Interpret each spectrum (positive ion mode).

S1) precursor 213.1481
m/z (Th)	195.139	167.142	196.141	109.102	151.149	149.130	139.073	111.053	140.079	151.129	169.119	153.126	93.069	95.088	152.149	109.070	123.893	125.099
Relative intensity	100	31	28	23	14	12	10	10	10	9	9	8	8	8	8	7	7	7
annotation	C12H19O2+	C11H19O+	-	C8H13+	C11H19+	-	-	-	-	-	-	C10H17O+	C7H9+	-	-	-	-	-
Which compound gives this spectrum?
Ion formula C12H21O3+; adduct and structure open. This scan alone may not settle the call. Elutes at 292 s.
Candidates for C12H20O3 [M+H]+, with the chance of each: CC1(C)C2CCC1(C)C(O)(CC(=O)O)C2, p=0.07 | Dihydrojasmonic Acid, CCCCCC1C(=O)CCC1CC(=O)O, p=0.03 | something else, p=0.90

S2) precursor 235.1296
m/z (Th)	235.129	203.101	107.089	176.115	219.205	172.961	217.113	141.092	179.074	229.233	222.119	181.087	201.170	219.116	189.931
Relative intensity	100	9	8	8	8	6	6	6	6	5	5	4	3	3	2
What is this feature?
Ion formula C12H20NaO3+; adduct and structure open. This ion alone may not settle the call. Elutes at 292 s.

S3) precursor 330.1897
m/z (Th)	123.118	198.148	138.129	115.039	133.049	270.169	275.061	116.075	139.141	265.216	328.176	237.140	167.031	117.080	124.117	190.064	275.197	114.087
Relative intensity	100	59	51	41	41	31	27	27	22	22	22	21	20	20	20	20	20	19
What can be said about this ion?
Precursor loses C2H4O2 to 270.169, C5H8O4 to 198.148. By mass alone: 138.129 C9H16N+, 123.118 C9H15+. Elutes at 295 s.

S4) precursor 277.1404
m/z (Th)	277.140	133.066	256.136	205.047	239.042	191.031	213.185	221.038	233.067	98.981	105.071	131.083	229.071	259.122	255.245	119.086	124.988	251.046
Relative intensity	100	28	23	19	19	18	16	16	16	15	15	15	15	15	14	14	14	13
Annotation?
Ion formula C14H22NaO4+; adduct and structure open. This ion alone may not settle the call. Elutes at 295 s.

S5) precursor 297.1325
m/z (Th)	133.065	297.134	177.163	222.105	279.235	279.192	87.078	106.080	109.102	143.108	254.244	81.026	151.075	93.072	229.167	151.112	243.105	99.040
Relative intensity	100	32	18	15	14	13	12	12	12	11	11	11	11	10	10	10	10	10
annotation	C9H9O+	C15H21O6+ precursor	-	-	-	-	-	-	C8H13+	C8H15O2+	-	-	C9H11O2+	-	-	C10H15O+	-	-
Which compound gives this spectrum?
Tentative composition C15H21O6+. Elutes at 296 s.

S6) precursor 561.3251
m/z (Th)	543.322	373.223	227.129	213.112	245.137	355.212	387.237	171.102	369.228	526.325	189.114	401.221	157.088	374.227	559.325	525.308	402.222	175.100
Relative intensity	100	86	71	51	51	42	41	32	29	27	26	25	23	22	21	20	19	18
annotation	C28H47O10+	C19H33O7+	C12H19O4+	C11H17O4+	C12H21O5+	C19H31O6+	C20H35O7+	C9H15O3+	C20H33O6+	-	C9H17O4+	C20H33O8+	C8H13O3+	-	-	C28H45O9+	-	-
What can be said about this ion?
Tentative composition C28H49O11+. Elutes at 297 s.

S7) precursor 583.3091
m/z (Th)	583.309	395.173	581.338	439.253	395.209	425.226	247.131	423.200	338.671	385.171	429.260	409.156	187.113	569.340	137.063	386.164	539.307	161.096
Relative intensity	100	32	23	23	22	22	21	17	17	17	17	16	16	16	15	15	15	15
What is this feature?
Ion formula C28H48NaO11+; adduct and structure open. This ion alone may not settle the call. Elutes at 298 s.

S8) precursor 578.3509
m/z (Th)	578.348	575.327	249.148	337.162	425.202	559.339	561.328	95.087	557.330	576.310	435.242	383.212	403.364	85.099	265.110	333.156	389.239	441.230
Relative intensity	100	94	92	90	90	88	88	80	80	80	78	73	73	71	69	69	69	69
annotation	C28H52NO11+ precursor	-	C15H21O3+	-	C18H33O11+	-	C28H49O11+	C7H11+	-	-	-	-	-	-	-	C15H25O8+	-	C19H37O11+
Which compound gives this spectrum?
Tentative composition C28H52NO11+. This scan alone may not settle the call. Elutes at 299 s.

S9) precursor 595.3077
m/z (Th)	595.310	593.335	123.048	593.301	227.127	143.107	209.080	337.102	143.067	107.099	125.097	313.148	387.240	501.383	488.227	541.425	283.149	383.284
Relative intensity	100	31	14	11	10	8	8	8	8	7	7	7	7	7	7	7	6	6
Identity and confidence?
Tentative composition C29H48NaO11+. This ion alone may not settle the call. Elutes at 299 s.

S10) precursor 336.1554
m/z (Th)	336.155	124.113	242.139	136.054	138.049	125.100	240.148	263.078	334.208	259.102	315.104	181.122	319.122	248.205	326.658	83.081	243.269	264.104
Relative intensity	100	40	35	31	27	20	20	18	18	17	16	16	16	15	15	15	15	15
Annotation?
By mass alone: 124.113 C8H14N+. Ranked ion formulas (unconfirmed): C14H27NO6P+, score 0.14. Elutes at 301 s.

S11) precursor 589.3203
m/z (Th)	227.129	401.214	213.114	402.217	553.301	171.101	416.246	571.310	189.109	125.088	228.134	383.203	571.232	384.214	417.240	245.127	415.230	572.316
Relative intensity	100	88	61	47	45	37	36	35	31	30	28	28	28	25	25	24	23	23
annotation	C12H19O4+	C20H33O8+	C11H17O4+	-	C29H45O10+	C9H15O3+	-	C29H47O11+	-	-	-	C20H31O7+	-	-	-	-	C21H35O8+	-
Which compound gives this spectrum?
Tentative composition C29H49O12+. Elutes at 301 s.

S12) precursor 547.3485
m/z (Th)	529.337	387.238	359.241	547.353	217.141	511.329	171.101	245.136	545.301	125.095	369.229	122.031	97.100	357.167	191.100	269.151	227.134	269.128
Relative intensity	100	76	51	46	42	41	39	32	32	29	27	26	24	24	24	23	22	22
annotation	C28H49O9+	C20H35O7+	C19H35O6+	-	-	C28H47O8+	C9H15O3+	C12H21O5+	-	C8H13O+	C20H33O6+	-	C7H13+	-	-	C18H21O2+	-	-
Best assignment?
Tentative composition C28H51O10+. Elutes at 301 s.

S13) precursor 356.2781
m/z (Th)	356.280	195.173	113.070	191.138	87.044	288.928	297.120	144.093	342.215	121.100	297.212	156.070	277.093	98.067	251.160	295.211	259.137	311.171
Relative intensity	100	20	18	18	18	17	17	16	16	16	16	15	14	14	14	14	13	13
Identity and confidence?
Ion formula C20H38NO4+; adduct and structure open. This scan alone may not settle the call. Some main peaks are unassigned, so the spectrum may be mixed. Elutes at 302 s.

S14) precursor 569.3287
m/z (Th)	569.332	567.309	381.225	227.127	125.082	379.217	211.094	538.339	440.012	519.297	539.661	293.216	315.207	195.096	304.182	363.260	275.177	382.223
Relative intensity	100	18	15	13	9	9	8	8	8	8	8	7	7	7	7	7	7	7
annotation	C28H50NaO10+ precursor	-	-	-	-	-	C9H16NaO4+	-	-	-	-	-	-	-	-	-	-	-
Best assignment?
Tentative composition C28H50NaO10+. This ion alone may not settle the call. Elutes at 303 s.

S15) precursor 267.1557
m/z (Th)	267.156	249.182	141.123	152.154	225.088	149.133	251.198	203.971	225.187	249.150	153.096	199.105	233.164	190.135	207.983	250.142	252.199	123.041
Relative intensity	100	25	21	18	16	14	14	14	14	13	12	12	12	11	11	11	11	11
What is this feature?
Tentative composition C15H23O4+. This scan alone may not settle the call. Some main peaks are unassigned, so the spectrum may be mixed. Elutes at 304 s.

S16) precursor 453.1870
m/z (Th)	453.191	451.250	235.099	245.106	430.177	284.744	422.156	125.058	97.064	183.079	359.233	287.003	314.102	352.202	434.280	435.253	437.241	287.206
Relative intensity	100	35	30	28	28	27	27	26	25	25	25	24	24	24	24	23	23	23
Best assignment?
Tentative composition C24H30NaO7+. This ion alone may not settle the call. Some main peaks are unassigned, so the spectrum may be mixed. Elutes at 306 s.

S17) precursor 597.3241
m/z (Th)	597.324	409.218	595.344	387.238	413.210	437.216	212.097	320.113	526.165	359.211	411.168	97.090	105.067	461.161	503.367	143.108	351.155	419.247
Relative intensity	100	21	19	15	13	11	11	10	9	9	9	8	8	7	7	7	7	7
annotation	C29H50NaO11+ precursor	-	-	-	C19H34NaO8+	C21H34NaO8+	-	-	-	C18H31O7+	-	-	-	-	-	C8H15O2+	-	-
Which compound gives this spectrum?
Tentative composition C29H50NaO11+. Elutes at 307 s.

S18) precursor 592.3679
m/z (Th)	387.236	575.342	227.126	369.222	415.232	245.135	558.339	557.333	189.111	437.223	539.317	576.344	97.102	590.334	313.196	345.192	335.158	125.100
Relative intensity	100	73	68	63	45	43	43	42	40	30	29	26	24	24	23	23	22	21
annotation	C20H35O7+	C29H51O11+	C12H19O4+	-	C21H35O8+	C19H17+	-	C29H49O10+	C9H17O4+	-	C29H47O9+	-	C7H13+	-	C24H25+	C17H29O7+	-	-
Which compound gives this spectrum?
Ion formula C29H54NO11+; adduct and structure open. This scan alone may not settle the call. Elutes at 308 s.

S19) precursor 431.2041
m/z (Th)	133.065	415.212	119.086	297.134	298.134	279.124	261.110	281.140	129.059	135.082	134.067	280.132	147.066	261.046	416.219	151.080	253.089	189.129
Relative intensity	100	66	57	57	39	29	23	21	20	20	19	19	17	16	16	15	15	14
annotation	C9H9O+	-	C9H11+	C15H21O6+	-	C15H19O5+	C15H17O4+	C15H21O5+	-	C9H11O+	-	-	C6H11O4+	-	-	-	C16H13O3+	C13H17O+
What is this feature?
Ion formula C24H31O7+; adduct and structure open. This scan alone may not settle the call. Elutes at 310 s.

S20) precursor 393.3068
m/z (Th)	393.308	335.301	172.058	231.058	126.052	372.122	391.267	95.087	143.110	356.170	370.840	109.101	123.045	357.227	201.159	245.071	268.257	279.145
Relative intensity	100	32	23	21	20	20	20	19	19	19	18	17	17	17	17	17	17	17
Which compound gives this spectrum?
Tentative composition C21H42N2NaO3+. This scan alone may not settle the call. Elutes at 314 s.

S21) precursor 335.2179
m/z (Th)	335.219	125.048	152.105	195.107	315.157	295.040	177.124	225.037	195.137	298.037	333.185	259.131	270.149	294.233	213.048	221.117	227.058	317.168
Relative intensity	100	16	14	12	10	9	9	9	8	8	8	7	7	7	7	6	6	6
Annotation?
Tentative composition C18H32NaO4+. This ion alone may not settle the call. Elutes at 315 s.

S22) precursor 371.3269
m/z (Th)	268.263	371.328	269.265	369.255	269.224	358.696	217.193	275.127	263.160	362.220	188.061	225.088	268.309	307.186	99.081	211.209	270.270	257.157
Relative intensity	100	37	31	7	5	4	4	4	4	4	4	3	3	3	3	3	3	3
annotation	C17H34NO+	C21H43N2O3+ precursor	-	-	C15H29N2O2+	-	-	-	-	-	-	-	-	-	-	-	-	-
What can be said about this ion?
Ion formula C21H43N2O3+; adduct and structure open. This scan alone may not settle the call. Elutes at 316 s.

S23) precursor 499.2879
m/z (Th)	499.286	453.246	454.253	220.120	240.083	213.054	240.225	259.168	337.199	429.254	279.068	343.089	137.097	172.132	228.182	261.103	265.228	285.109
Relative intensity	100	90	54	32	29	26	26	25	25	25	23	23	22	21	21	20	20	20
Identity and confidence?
Precursor loses C2H6O to 453.246. Elutes at 319 s.

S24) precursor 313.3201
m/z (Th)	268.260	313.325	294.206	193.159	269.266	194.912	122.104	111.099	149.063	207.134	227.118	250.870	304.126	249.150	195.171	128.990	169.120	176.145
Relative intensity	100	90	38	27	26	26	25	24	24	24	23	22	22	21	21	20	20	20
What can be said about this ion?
Tentative composition C19H41N2O+. This scan alone may not settle the call. Some main peaks are unassigned, so the spectrum may be mixed. Elutes at 320 s.

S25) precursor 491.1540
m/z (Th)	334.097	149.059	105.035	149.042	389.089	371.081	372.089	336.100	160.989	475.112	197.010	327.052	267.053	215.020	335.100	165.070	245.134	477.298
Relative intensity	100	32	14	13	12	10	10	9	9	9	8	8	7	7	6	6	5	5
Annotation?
Ranked ion formulas (unconfirmed): C19H32NaO11S+, score 0.14. Elutes at 325 s.

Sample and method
Study organism: Homo sapiens
Acquired on: maXis
Method: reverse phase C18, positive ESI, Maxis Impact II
Time: Week 8
Material: shirt swab
Project: Lululemon clothes study
